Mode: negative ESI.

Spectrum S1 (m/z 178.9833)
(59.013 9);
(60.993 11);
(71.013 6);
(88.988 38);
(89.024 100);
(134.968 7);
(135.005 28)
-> Not annotated. The spectrum may be mixed. tR 1.2 min. Energy setting: 40.

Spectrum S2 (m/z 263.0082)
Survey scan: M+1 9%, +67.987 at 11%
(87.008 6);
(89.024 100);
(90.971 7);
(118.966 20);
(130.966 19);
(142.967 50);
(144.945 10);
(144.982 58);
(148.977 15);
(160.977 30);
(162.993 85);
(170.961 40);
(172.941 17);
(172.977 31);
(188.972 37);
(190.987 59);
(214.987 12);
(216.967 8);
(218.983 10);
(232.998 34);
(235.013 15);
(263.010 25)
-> Likely inorganic or metal-containing ion. tR 1.2 min. Energy setting: 40.

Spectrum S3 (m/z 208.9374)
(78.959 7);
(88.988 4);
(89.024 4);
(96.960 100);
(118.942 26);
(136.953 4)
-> Likely inorganic or metal-containing ion. The spectrum may be mixed. tR 1.2 min. Energy setting: 40.

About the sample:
Organism or sample type: Canis lupus familiaris
Mass spectrometer: Thermo Q Exactive Orbitrap
Material: serum
Run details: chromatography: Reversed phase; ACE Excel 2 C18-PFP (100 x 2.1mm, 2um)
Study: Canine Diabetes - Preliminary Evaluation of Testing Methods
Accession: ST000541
